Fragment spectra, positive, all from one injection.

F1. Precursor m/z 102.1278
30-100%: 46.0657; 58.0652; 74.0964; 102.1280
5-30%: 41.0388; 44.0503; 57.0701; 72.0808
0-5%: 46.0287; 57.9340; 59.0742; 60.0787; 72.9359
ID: [M+H]+ of C6H15N, probably Triethylamine, CCN(CC)CC. Likely class: Organonitrogen compounds.
Peak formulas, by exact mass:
41.0388 C3H5+
44.0503 C2H6N+
46.0657 C2H8N+
57.0701 C4H9+
58.0652 C3H8N+
72.0808 C4H10N+
74.0964 C4H12N+
102.1280 C6H16N+ precursor
Possible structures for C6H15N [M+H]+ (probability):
Triethylamine, CCN(CC)CC, p=0.80
none of these, p=0.20

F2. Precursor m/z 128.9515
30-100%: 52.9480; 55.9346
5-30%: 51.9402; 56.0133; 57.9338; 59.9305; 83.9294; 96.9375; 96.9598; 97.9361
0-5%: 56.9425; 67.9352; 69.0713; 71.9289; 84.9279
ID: Reads as inorganic or metal-containing ion.

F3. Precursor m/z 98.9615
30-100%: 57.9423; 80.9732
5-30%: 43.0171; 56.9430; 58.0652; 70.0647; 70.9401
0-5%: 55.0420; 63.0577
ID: Reads as inorganic or metal-containing ion.

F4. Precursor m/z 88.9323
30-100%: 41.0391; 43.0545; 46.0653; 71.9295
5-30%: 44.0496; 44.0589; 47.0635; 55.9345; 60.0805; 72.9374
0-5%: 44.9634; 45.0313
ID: Probably not a sample metabolite as such: iron adduct ion, FeHO2+.

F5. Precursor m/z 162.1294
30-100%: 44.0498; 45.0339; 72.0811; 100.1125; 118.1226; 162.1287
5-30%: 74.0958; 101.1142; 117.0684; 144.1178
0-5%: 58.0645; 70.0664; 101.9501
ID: Low-mass fragments fit 74.0958 C4H12N+, 44.0498 C2H6N+. No formula scored well. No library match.

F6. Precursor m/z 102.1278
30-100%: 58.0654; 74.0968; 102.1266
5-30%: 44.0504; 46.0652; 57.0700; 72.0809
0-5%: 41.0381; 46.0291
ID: [M+H]+ of C6H15N, probably Triethylamine, CCN(CC)CC.
Peak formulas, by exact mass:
46.0652 C2H8N+
57.0700 C4H9+
58.0654 C3H8N+
72.0809 C4H10N+
74.0968 C4H12N+
102.1266 C6H16N+ precursor
Possible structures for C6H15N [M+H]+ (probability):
Triethylamine, CCN(CC)CC, p=0.80
none of these, p=0.20

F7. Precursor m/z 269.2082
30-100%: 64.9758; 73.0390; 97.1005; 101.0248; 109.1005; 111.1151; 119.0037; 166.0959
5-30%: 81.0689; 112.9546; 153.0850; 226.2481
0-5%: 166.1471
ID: Low-mass fragments fit 81.0689 C6H9+. No formula scored well. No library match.

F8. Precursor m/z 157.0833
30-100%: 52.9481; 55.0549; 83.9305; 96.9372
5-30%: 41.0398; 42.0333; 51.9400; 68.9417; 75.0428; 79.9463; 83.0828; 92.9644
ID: No formula scored well. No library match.

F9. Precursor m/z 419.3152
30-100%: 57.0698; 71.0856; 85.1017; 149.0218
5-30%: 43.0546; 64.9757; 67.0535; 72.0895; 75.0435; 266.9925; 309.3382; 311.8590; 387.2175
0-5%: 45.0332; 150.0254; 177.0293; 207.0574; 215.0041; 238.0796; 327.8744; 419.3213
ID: Tentative composition C26H43O4+. The call may need more than this one scan.
Peak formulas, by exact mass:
43.0546 C3H7+
57.0698 C4H9+
67.0535 C5H7+
71.0856 C5H11+
75.0435 C3H7O2+
85.1017 C6H13+

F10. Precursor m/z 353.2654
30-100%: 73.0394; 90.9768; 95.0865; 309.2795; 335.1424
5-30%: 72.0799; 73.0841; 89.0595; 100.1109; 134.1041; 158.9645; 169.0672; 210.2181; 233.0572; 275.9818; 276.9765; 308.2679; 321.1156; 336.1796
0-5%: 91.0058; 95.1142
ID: Low-mass fragments fit 100.1109 C6H14N+, 89.0595 C4H9O2+, 73.0394 C2H5N2O+, 72.0799 C4H10N+. Commonly read as 89.0595 (polyethylene glycol unit), though other structures fit. No formula scored well. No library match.

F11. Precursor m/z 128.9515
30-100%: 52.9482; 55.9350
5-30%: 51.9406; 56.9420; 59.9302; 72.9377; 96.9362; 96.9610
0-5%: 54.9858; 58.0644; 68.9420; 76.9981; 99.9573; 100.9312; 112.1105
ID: Reads as inorganic or metal-containing ion.

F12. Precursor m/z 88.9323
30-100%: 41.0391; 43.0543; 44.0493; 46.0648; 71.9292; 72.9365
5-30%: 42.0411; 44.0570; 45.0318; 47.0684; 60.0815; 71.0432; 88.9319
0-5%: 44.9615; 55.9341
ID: Probably not a sample metabolite as such: iron adduct ion, FeHO2+.

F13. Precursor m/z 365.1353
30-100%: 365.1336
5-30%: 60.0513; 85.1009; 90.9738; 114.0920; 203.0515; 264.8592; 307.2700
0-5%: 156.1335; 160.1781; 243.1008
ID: Low-mass fragments fit 114.0920 C6H12NO+, 85.1009 C6H13+. No formula scored well. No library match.

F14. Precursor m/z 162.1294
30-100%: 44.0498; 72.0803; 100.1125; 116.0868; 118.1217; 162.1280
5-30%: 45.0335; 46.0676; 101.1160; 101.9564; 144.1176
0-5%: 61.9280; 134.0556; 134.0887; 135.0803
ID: Neutral losses: H2O to 144.1176, C2H6O to 116.0868. Low-mass fragments fit 72.0803 C4H10N+, 44.0498 C2H6N+. No formula scored well. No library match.

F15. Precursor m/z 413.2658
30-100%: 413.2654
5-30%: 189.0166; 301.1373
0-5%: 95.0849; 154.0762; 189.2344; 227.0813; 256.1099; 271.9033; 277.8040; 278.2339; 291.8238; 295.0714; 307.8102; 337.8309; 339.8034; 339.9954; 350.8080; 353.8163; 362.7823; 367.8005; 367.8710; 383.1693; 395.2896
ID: Tentative composition C24H38NaO4+.

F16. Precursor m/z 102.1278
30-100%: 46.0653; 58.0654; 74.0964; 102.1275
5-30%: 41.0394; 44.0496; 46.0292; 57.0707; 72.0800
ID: [M+H]+ of C6H15N, probably Triethylamine, CCN(CC)CC.
Peak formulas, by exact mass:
41.0394 C3H5+
44.0496 C2H6N+
46.0653 C2H8N+
57.0707 C4H9+
58.0654 C3H8N+
72.0800 C4H10N+
74.0964 C4H12N+
102.1275 C6H16N+ precursor
Possible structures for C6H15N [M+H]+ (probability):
Triethylamine, CCN(CC)CC, p=0.80
none of these, p=0.20

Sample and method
Organism or sample type: Homo sapiens
Instrument: 6545 Q-TOF LC/MS
Study: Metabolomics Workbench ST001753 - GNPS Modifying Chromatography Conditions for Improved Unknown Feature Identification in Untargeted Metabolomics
Keywords: GNPS
